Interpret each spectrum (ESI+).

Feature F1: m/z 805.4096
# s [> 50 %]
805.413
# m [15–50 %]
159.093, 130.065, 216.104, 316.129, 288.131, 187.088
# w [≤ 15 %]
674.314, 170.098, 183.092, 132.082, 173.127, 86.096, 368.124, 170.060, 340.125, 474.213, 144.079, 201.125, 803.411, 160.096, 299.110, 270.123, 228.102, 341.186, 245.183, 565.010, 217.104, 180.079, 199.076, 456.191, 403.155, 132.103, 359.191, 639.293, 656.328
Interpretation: By mass alone: 159.093 C10H11N2+, 132.103 C6H14NO2+, 130.065 C9H8N+, 86.096 C5H12N+. RT 3.8 min.

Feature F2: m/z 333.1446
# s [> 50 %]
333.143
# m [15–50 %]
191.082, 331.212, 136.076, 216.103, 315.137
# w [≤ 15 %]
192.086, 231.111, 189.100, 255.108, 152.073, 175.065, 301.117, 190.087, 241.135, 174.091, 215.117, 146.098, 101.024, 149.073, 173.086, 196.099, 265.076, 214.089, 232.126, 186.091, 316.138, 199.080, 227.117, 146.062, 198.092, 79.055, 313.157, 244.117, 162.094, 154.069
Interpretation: Tentative composition C17H21N2O5+. RT 3.9 min.

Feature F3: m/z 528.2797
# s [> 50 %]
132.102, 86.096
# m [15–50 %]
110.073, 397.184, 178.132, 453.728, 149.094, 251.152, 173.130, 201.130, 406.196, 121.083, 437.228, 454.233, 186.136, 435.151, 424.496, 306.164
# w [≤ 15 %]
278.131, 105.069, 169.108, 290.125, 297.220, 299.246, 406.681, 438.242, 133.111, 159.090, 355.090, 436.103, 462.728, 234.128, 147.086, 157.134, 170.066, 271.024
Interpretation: By mass alone: 169.108 C7H13N4O+, 157.134 C8H17N2O+, 86.096 C5H12N+. RT 3.9 min.

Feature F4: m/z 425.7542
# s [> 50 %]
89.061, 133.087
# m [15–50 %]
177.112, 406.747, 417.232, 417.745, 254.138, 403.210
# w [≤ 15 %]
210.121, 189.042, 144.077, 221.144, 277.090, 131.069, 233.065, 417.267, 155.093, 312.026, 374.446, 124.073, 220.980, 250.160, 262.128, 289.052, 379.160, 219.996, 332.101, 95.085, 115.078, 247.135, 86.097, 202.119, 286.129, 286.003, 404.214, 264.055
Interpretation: By mass alone: 144.077 C5H10N3O2+, 86.097 C5H12N+. RT 3.9 min.

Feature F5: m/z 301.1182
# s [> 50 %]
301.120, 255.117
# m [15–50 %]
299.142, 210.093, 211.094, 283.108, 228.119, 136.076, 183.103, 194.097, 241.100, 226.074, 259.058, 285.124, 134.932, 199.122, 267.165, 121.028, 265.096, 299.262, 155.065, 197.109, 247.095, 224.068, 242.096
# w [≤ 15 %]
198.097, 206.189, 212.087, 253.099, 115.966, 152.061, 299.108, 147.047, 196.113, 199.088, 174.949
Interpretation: Tentative composition C16H17N2O4+. RT 3.9 min.

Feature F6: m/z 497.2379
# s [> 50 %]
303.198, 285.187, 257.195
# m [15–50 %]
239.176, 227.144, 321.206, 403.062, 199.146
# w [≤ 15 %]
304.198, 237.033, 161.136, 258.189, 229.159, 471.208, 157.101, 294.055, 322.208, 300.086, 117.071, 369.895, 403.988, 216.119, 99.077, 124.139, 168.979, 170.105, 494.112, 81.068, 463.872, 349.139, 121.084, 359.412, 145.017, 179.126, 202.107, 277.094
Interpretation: Tentative composition C25H37O10+. Some main peaks are unassigned, so the spectrum may be mixed. RT 3.9 min.

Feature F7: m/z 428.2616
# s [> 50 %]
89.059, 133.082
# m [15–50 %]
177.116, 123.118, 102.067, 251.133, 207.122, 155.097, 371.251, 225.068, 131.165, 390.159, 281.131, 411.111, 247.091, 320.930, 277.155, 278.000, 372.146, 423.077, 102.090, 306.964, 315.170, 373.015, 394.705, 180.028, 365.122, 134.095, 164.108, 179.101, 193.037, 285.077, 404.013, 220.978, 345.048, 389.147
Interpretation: By mass alone: 164.108 C10H14NO+, 89.059 C4H9O2+. RT 4.0 min.

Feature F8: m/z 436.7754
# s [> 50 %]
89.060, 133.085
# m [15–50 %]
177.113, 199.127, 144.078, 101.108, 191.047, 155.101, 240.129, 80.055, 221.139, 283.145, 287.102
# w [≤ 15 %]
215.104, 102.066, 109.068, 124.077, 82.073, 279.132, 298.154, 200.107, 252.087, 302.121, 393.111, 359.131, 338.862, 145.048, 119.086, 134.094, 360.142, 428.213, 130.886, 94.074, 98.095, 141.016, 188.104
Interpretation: By mass alone: 119.086 C9H11+, 102.066 C3H8N3O+, 89.060 C4H9O2+. RT 4.0 min.

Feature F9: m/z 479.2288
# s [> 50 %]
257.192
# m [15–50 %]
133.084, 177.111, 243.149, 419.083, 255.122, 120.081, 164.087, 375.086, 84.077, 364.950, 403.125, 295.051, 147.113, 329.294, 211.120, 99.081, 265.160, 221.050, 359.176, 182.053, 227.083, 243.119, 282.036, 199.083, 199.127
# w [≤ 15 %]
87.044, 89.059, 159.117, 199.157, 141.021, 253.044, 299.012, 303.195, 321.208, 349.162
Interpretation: By mass alone: 159.117 C12H15+, 147.113 C6H15N2O2+, 120.081 C8H10N+, 99.081 C6H11O+, 87.044 C4H7O2+. RT 4.0 min.

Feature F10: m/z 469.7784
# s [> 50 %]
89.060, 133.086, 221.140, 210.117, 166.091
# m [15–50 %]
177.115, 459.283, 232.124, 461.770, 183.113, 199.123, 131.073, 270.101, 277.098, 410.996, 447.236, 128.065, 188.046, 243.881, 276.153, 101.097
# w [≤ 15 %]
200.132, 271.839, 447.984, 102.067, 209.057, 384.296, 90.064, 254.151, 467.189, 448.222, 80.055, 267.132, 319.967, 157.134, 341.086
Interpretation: By mass alone: 157.134 C8H17N2O+, 133.086 C6H13O3+, 101.097 C6H13O+, 89.060 C4H9O2+. RT 4.1 min.

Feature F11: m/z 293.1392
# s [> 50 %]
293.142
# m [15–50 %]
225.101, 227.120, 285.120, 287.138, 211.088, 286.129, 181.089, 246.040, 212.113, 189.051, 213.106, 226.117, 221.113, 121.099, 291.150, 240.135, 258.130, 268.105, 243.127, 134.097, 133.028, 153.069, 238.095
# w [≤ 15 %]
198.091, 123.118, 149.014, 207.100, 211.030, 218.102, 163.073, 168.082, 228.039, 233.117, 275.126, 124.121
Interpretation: Precursor loses C2H4O2 to 233.117. By mass alone: 134.097 C9H12N+, 123.118 C9H15+. RT 4.1 min.

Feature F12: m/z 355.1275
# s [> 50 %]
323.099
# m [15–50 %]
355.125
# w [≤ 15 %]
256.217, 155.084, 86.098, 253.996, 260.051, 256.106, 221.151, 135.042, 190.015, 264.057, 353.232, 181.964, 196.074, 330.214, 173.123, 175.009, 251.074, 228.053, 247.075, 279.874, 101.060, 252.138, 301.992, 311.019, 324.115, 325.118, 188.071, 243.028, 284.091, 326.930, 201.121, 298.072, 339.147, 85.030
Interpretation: Tentative composition C17H20N2NaO5+. This scan alone may not settle the call. RT 4.1 min.

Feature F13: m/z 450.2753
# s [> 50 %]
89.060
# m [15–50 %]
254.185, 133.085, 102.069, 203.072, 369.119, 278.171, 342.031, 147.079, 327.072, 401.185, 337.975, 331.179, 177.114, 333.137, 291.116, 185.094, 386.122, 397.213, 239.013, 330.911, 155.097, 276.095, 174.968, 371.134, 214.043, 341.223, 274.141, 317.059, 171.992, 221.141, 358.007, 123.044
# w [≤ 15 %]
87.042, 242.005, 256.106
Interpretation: By mass alone: 123.044 C7H7O2+, 89.060 C4H9O2+. RT 4.1 min.

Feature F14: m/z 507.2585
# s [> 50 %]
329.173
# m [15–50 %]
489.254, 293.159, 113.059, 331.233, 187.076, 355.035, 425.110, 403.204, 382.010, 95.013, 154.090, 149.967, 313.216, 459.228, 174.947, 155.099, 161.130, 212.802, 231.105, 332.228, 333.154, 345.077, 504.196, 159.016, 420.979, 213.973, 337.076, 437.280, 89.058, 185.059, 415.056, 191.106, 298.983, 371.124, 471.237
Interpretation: Tentative composition C27H39O9+. This scan alone may not settle the call. Some main peaks are unassigned, so the spectrum may be mixed. RT 4.1 min.

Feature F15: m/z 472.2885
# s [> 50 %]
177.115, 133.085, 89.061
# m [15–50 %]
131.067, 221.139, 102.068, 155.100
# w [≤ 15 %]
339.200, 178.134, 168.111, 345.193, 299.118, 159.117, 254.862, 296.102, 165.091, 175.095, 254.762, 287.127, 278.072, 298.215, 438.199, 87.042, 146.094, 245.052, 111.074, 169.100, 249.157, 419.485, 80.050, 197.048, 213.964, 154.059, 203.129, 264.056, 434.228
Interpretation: Tentative composition C27H39N2O5+. The selected precursor is its M+1 isotope peak. (p = 0.52). RT 4.1 min.

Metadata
Organism or sample type: Homo sapiens
MS platform: maXis 4G
Preparation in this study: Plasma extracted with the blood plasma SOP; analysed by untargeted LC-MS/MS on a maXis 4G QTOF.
Clinical group: healthy
Material: blood plasma
Data set: Nobel twin study blood plasma
Tags: blood, serum, twins, NAFLD, Cirrhosis
MassIVE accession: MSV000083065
